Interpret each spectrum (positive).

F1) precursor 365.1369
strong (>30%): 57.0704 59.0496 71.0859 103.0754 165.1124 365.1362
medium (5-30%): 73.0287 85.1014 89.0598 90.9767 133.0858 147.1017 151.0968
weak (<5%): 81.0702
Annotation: Small ions: 147.1017 C7H15O3+, 103.0754 C5H11O2+, 89.0598 C4H9O2+, 85.1014 C6H13+, 81.0702 C6H9+, 73.0287 C3H5O2+, 71.0859 C5H11+, 59.0496 C3H7O+, 57.0704 C4H9+. Often a marker: 89.0598 (polyethylene glycol unit); isomers are possible. Candidate ion formulas, none certain: C22H21O5+ (88% of fragment height). Retention 5.2 min.

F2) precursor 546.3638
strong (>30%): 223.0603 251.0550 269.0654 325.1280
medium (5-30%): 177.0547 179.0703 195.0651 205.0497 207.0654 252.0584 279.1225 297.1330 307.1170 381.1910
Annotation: Likely formula C28H48O9 ([M+NH4]+, ion C28H52NO9+). (p = 0.88). Retention 5.2 min.
Peaks: m/z 177.0547 C10H9O3+; m/z 179.0703 C10H11O3+; m/z 195.0651 C10H11O4+; m/z 205.0497 C11H9O4+; m/z 207.0654 C11H11O4+; m/z 223.0603 C11H11O5+; m/z 251.0550 C12H11O6+; m/z 269.0654 C12H13O7+; m/z 279.1225 C15H19O5+; m/z 297.1330 C15H21O6+

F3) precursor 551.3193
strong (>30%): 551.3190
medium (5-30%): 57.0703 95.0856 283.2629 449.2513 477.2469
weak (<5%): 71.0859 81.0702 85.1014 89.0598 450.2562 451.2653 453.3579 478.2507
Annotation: Ion formula probably C28H48NaO9+. (p = 0.64). Retention 5.2 min.
Peaks: m/z 57.0703 C4H9+; m/z 71.0859 C5H11+; m/z 81.0702 C6H9+; m/z 85.1014 C6H13+; m/z 89.0598 C4H9O2+; m/z 95.0856 C7H11+; m/z 283.2629 C18H35O2+; m/z 451.2653 C23H40NaO7+; m/z 477.2469 C24H38NaO8+ loss of C4H10O; m/z 551.3190 C28H48NaO9+ (precursor)

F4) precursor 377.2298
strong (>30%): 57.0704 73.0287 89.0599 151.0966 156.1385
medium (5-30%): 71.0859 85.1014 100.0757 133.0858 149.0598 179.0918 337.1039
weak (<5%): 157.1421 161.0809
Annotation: Ion formula probably C22H33O5+. May be an in-source fragment. (p = 0.88). Retention 5.2 min.
Peaks: m/z 57.0704 C4H9+; m/z 71.0859 C5H11+; m/z 73.0287 C3H5O2+; m/z 85.1014 C6H13+; m/z 149.0598 C9H9O2+; m/z 151.0966 C6H15O4+; m/z 179.0918 C7H15O5+

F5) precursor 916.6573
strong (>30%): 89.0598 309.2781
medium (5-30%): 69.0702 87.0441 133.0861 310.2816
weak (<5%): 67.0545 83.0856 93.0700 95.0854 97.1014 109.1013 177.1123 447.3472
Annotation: [M+NH4]+ of C46H90O16; probably CCCCCCCCC=CCCCCCCCC(=O)OCCOCCOCCOCCOCCOCCOCCOCCOCCOCCOCCOCCOCCOCCO or a near isomer. (p = 0.73). Retention 5.2 min.
Candidates for C46H90O16 [M+NH4]+, with the chance of each: CCCCCCCCC=CCCCCCCCC(=O)OCCOCCOCCOCCOCCOCCOCCOCCOCCOCCOCCOCCOCCOCCO: 73%; other: 27%
Peaks: m/z 69.0702 C5H9+; m/z 87.0441 C4H7O2+; m/z 89.0598 C4H9O2+; m/z 95.0854 C7H11+; m/z 133.0861 C6H13O3+; m/z 177.1123 C8H17O4+; m/z 309.2781 C20H37O2+

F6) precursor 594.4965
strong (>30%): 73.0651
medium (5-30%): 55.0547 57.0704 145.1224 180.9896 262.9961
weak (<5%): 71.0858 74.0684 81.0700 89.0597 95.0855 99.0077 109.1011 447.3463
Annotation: Ion formula probably C32H68NO8+. (p = 0.52). Retention 5.2 min.
Candidates for C32H64O8 [M+NH4]+, with the chance of each: 1,6,11,16,21,26,31,36-octaoxacyclotetracontane, C1CCOCCCCOCCCCOCCCCOCCCCOCCCCOCCCCOCCCCOC1: 32%; other: 68%
Peaks: m/z 55.0547 C4H7+; m/z 57.0704 C4H9+; m/z 73.0651 C4H9O+; m/z 81.0700 C6H9+; m/z 95.0855 C7H11+; m/z 145.1224 C8H17O2+

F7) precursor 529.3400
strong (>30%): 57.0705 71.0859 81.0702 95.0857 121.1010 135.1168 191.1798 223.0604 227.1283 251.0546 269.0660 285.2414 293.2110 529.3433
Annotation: Small ions: 135.1168 C10H15+, 121.1010 C9H13+, 95.0857 C7H11+, 81.0702 C6H9+, 71.0859 C5H11+, 57.0705 C4H9+. Retention 5.2 min.

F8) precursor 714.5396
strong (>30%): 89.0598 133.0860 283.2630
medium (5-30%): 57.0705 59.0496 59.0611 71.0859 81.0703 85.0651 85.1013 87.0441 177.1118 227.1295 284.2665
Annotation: Tentatively CCCCCCCCCCCCCCCC(=O)OCCOCCOCCOCCOCCOCCOCCOCCOCCOCCO or a related isomer (C36H72O12, [M+NH4]+). Likely class: Fatty Acyls. (p = 0.60). Retention 5.2 min.
Candidates for C36H72O12 [M+NH4]+, with the chance of each: CCCCCCCCCCCCCCCC(=O)OCCOCCOCCOCCOCCOCCOCCOCCOCCOCCO: 60%; other: 40%
Peaks: m/z 57.0705 C4H9+; m/z 59.0496 C3H7O+; m/z 71.0859 C5H11+; m/z 81.0703 C6H9+; m/z 85.0651 C5H9O+; m/z 85.1013 C6H13+; m/z 87.0441 C4H7O2+; m/z 89.0598 C4H9O2+; m/z 133.0860 C6H13O3+; m/z 177.1118 C8H17O4+; m/z 283.2630 C18H35O2+

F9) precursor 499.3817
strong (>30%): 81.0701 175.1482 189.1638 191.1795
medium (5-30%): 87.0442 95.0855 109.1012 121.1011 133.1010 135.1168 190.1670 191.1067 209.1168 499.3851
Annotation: Small ions: 135.1168 C10H15+, 133.1010 C10H13+, 121.1011 C9H13+, 109.1012 C8H13+, 95.0855 C7H11+, 87.0442 C4H7O2+, 81.0701 C6H9+. Retention 5.2 min.

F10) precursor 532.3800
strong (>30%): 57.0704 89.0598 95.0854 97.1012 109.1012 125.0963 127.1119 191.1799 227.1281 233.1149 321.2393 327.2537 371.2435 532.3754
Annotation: Ion formula probably C32H52NO5+. The selected precursor is its M+2 isotope peak. (p = 0.55). Retention 5.2 min.

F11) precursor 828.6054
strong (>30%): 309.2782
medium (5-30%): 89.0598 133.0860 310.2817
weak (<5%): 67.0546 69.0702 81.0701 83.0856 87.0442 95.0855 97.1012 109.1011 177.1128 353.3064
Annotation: Tentatively CCCCCCCCC=CCCCCCCCC(=O)OCCOCCOCCOCCOCCOCCOCCOCCOCCOCCOCCOCCO or a related isomer (C42H82O14, [M+NH4]+). (p = 0.69). Retention 5.3 min.
Candidates for C42H82O14 [M+NH4]+, with the chance of each: CCCCCCCCC=CCCCCCCCC(=O)OCCOCCOCCOCCOCCOCCOCCOCCOCCOCCOCCOCCO: 69%; other: 31%
Peaks: m/z 89.0598 C4H9O2+; m/z 95.0855 C7H11+; m/z 133.0860 C6H13O3+; m/z 309.2782 C20H37O2+

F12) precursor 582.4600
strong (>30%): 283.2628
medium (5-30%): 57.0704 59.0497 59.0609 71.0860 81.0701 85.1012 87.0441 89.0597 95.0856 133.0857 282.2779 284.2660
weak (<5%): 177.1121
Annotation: [M+NH4]+ of C30H60O9; probably CCCCCCCCCCCCCCCC(=O)OCCOCCOCCOCCOCCOCCOCCO or a near isomer. (p = 0.70). Retention 5.3 min.
Candidates for C30H60O9 [M+NH4]+, with the chance of each: CCCCCCCCCCCCCCCC(=O)OCCOCCOCCOCCOCCOCCOCCO: 70%; other: 30%
Peaks: m/z 57.0704 C4H9+; m/z 59.0497 C3H7O+; m/z 71.0860 C5H11+; m/z 81.0701 C6H9+; m/z 85.1012 C6H13+; m/z 87.0441 C4H7O2+; m/z 89.0597 C4H9O2+; m/z 95.0856 C7H11+; m/z 133.0857 C6H13O3+; m/z 177.1121 C8H17O4+; m/z 282.2779 C18H36NO+; m/z 283.2628 C18H35O2+

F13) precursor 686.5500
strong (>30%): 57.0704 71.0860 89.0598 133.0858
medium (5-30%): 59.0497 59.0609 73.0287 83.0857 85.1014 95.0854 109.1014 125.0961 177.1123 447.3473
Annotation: Small ions: 133.0858 C6H13O3+, 125.0961 C8H13O+, 109.1014 C8H13+, 95.0854 C7H11+, 89.0598 C4H9O2+, 85.1014 C6H13+, 83.0857 C6H11+, 73.0287 C3H5O2+, 71.0860 C5H11+, 59.0609 C2H7N2+, 59.0497 C3H7O+, 57.0704 C4H9+. Often a marker: 133.0858 (polyethylene glycol unit), 89.0598 (polyethylene glycol unit); isomers are possible. Retention 5.3 min.

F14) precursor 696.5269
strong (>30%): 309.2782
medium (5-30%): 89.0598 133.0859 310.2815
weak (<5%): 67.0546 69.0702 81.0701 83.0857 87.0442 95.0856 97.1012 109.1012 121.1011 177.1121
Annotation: Tentatively CCCCCCCCC=CCCCCCCCC(=O)OCCOCCOCCOCCOCCOCCOCCOCCOCCO or a related isomer (C36H70O11, [M+NH4]+). (p = 0.65). Retention 5.3 min.
Candidates for C36H70O11 [M+NH4]+, with the chance of each: CCCCCCCCC=CCCCCCCCC(=O)OCCOCCOCCOCCOCCOCCOCCOCCOCCO: 65%; other: 35%
Peaks: m/z 89.0598 C4H9O2+; m/z 133.0859 C6H13O3+; m/z 309.2782 C20H37O2+

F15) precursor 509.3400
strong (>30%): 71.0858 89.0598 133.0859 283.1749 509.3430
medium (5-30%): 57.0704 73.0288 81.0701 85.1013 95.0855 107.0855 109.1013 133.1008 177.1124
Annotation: Small ions: 133.1008 C10H13+, 133.0859 C6H13O3+, 109.1013 C8H13+, 107.0855 C8H11+, 95.0855 C7H11+, 89.0598 C4H9O2+, 85.1013 C6H13+, 81.0701 C6H9+, 73.0288 C3H5O2+, 71.0858 C5H11+, 57.0704 C4H9+. Often a marker: 133.0859 (polyethylene glycol unit), 89.0598 (polyethylene glycol unit); isomers are possible. Retention 5.3 min.

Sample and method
Sample origin: Homo sapiens
Mass spectrometer: Q Exactive
Sample metadata: method: C18 reverse phase, positive ESI, Q Exactive; extract: ethanol-water (9:1); time: day 6; material: arm skin swab
MassIVE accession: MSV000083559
